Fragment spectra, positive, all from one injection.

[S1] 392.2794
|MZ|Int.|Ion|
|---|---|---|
|80.9479|1.3||
|300.2320|1.1||
|328.2262|6.6|C21H30NO2+ (C2H8O2 lost)|
|332.2578|1.2||
|360.2530|32.5|C22H34NO3+ (CH4O lost)|
|361.2566|3.9||
|392.2797|100.0|C23H38NO4+ precursor|
Likely formula C23H37NO4 ([M+H]+, ion C23H38NO4+). RT 5.0 min.
Possible structures for C23H37NO4 [M+H]+ (probability): CCN1CC2(C)CCC(OC)C34C5CC6C(OC)CC(O)(C(CC23)C14)C5C6O, p=22%; CCN1CC2(COC)CCCC34C5CC6C(OC)CC(O)(C(CC23)C14)C5C6O, p=6%; CCN1CC2CCC(OC)C34C2CC(C)(C13)C1(O)CC(OC)C2CC4C1C2O, p=5%; CCN1CC2CCC(OC)C34C2CC(C13)C1(O)CC(OC)C2CC4C1C2OC (in silico), p=3%; other, p=64%

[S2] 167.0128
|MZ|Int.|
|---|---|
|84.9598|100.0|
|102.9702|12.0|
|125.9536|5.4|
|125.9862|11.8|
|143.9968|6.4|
Likely inorganic or metal-containing ion. RT 5.1 min.

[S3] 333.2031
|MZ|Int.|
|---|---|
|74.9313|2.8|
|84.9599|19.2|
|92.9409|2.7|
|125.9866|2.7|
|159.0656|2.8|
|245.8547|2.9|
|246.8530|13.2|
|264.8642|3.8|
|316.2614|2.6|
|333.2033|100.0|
Best ion formula, uncertain: C18H30NaO4+. Another ion of the same compound would help confirm this. RT 5.1 min.

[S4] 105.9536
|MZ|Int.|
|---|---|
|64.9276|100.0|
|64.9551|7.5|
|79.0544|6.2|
Likely inorganic or metal-containing ion. This scan alone may not settle the call. RT 5.1 min.

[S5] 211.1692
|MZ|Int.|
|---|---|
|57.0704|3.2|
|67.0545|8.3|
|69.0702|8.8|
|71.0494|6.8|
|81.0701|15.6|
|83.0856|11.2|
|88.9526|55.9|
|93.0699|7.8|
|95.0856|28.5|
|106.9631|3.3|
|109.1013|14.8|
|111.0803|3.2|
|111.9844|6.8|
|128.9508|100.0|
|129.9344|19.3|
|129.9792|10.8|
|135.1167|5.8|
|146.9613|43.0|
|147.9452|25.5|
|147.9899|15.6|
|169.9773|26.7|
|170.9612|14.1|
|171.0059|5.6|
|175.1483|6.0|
Best ion formula, uncertain: C13H23O2+. Some main peaks are unassigned, so the spectrum may be mixed. RT 5.1 min.

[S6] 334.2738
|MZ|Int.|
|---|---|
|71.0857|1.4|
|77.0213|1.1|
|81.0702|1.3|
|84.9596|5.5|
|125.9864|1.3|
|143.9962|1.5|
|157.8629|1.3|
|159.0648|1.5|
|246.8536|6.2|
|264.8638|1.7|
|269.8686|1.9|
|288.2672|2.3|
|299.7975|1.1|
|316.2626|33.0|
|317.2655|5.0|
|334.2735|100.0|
Ranked ion formulas (unconfirmed): C21H36NO2+ (score 0.89, explains 31%). The first would be C21H35NO2 as [M+H]+. Under C21H36NO2+: fragment formulas: 316.2626 C21H34NO+, 71.0857 C5H11+. Precursor loses H2O to 316.2626. RT 5.2 min.

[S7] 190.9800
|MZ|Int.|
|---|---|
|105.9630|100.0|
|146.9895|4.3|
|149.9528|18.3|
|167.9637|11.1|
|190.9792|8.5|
Likely inorganic or metal-containing ion. RT 5.2 min.

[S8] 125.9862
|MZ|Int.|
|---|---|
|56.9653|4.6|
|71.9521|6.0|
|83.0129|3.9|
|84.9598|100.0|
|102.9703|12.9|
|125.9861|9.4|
Reads as calcium adduct ion (CaC3H4NO2+). RT 5.0 min.

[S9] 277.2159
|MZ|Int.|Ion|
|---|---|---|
|67.0545|26.2|C5H7+|
|69.0703|10.9|C5H9+|
|79.0544|26.5|C6H7+|
|81.0700|22.0|C6H9+|
|84.9598|22.7||
|91.0541|14.8|C7H7+|
|93.0699|86.9|C7H9+|
|95.0854|24.2|C7H11+|
|97.0649|6.5|C6H9O+|
|105.0697|6.4|C8H9+|
|107.0856|32.1|C8H11+|
|109.1011|10.8|C8H13+|
|121.1012|71.1|C9H13+|
|133.1010|16.1|C10H13+|
|135.1168|34.9|C10H15+|
|147.1166|11.1|C11H15+|
|149.1328|12.9|C11H17+|
|212.9462|12.4||
|213.0797|100.0||
|213.9228|5.8||
|230.8808|24.8||
|231.0905|66.4||
|235.1687|19.7|C15H23O2+ (C3H6 lost)|
|236.0960|37.3||
|237.0115|14.8||
|254.1060|11.2||
|255.0216|15.2||
|277.2155|65.0|C18H29O2+ precursor|
Best ion formula, uncertain: C18H29O2+. This scan alone may not settle the call. RT 5.2 min.

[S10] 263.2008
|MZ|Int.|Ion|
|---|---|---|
|57.0706|6.3|C4H9+|
|67.0545|41.1|C5H7+|
|69.0701|9.2|C5H9+|
|79.0544|27.8|C6H7+|
|81.0701|26.6|C6H9+|
|83.0855|8.0|C6H11+|
|84.9598|6.9||
|91.0541|10.0|C7H7+|
|93.0699|100.0|C7H9+|
|95.0854|24.8|C7H11+|
|97.0649|11.4|C6H9O+|
|105.0699|10.6|C8H9+|
|107.0852|39.5|C8H11+|
|109.1012|7.6|C8H13+|
|119.0854|11.2|C9H11+|
|121.1012|80.0|C9H13+|
|133.1005|8.9|C10H13+|
|135.1167|50.1|C10H15+|
|137.0962|7.8|C9H13O+|
|147.1167|19.1|C11H15+|
|149.0967|8.5|C10H13O+|
|161.1325|12.4|C12H17+|
|177.1274|7.6|C12H17O+ (C5H10O lost)|
|198.9279|6.6||
|217.1954|7.9|C16H25+ (CH2O2 lost)|
|227.1789|7.5|C17H23+ (2 H2O lost)|
|245.1898|10.7|C17H25O+ (H2O lost)|
|263.1996|77.2|C17H27O2+ precursor|
Tentatively the lipid FA 17:3;O (C17H28O3, [M+H-H2O]+). RT 5.1 min.

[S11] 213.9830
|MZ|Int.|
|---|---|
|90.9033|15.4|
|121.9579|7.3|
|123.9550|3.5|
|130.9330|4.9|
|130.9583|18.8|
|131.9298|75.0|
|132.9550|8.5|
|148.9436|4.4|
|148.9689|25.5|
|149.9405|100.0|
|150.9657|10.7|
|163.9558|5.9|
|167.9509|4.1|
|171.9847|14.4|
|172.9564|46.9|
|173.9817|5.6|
Likely inorganic or metal-containing ion. RT 5.2 min.

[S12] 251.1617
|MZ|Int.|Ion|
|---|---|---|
|57.0704|5.7|C4H9+|
|67.0545|9.8|C5H7+|
|69.0452|4.6||
|69.0704|6.4|C5H9+|
|81.0697|16.6|C6H9+|
|84.9594|8.2||
|85.1012|10.9|C6H13+|
|93.0698|10.3|C7H9+|
|95.0489|5.9|C6H7O+|
|95.0855|21.1|C7H11+|
|107.0859|7.5|C8H11+|
|109.1013|7.2|C8H13+|
|113.0959|28.5|C7H13O+|
|121.1007|5.7|C9H13+|
|135.1170|5.6|C10H15+|
|147.8568|6.4||
|196.0610|5.7||
|251.1620|100.0|C13H24NaO3+ precursor|
Likely formula C13H24O3 ([M+Na]+, ion C13H24NaO3+). Another ion of the same compound would help confirm this. RT 5.1 min.

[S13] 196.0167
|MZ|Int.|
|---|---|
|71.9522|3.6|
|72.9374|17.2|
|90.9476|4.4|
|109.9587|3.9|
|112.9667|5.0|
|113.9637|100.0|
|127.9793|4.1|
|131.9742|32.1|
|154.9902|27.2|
Likely inorganic or metal-containing ion. RT 5.2 min.

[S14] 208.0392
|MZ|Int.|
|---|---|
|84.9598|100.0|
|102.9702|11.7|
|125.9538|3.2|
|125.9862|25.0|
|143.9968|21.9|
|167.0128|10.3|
Reads as calcium adduct ion (CaC7H10N3O2+). RT 4.9 min.

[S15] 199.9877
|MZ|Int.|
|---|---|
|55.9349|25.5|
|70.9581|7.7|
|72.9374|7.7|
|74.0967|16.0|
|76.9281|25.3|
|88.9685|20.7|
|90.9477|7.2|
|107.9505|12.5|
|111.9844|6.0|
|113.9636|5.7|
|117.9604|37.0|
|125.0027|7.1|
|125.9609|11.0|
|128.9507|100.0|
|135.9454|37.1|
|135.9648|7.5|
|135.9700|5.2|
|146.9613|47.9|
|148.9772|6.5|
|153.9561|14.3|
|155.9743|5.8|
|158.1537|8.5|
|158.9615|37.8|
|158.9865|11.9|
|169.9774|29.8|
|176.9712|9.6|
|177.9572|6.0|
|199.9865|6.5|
Likely inorganic or metal-containing ion. RT 5.0 min.

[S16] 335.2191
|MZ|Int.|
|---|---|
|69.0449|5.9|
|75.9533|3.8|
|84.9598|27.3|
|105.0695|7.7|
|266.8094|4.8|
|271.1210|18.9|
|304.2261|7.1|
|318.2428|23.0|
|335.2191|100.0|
Composition C18H32NaO4+; not identified further. This scan alone may not settle the call. RT 5.0 min.

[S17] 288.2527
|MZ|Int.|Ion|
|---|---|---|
|57.0704|2.3||
|71.0857|2.9|C5H11+|
|73.0286|8.9|C3H5O2+|
|84.9597|11.1||
|102.0549|23.7|C4H8NO2+|
|116.0706|67.3|C5H10NO2+|
|178.8912|2.5||
|224.8968|9.6||
|237.9069|2.2||
|242.9074|16.8||
|265.9245|2.8||
|270.2429|2.9|C16H32NO2+ (H2O lost)|
|288.2531|100.0|C16H34NO3+ precursor|
[M+H]+ of C16H33NO3; a weak lead is 2-(dodecylamino)-3-hydroxybutanoic acid, CCCCCCCCCCCCNC(C(=O)O)C(C)O or something close to it. RT 5.2 min.
Possible structures for C16H33NO3 [M+H]+ (probability): 2-(dodecylamino)-3-hydroxybutanoic acid, CCCCCCCCCCCCNC(C(=O)O)C(C)O, p=68%; 4-[dodecyl(hydroxy)amino]butanoic acid, CCCCCCCCCCCCN(O)CCCC(=O)O, p=3%; CCCCCCCCCCCCCNC(CO)C(=O)O, p=3%; other, p=26%

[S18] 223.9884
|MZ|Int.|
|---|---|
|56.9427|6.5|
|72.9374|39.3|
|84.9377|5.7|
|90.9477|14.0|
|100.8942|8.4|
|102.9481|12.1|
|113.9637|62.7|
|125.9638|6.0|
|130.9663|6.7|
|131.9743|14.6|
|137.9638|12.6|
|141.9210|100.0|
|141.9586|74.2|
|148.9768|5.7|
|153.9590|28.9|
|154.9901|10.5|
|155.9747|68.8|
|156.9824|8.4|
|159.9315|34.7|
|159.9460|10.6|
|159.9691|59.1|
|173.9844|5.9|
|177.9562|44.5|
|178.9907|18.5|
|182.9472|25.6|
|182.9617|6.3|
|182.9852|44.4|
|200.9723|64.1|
Likely inorganic or metal-containing ion. RT 5.2 min.

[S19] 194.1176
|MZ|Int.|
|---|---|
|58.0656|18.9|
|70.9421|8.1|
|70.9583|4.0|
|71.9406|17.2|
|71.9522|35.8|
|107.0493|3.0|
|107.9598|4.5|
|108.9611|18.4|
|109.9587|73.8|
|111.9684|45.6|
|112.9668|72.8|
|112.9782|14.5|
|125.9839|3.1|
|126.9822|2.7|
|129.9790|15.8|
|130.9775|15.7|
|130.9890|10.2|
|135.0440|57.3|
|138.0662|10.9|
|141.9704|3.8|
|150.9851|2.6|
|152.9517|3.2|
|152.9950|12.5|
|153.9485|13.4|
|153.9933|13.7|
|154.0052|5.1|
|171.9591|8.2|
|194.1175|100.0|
Composition C11H16NO2+; not identified further. This scan alone may not settle the call. Some main peaks are unassigned, so the spectrum may be mixed. RT 5.2 min.

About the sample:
Instrument: Q Exactive
Sample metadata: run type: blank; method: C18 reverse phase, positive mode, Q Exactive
Dataset: ONR Primary - plasma
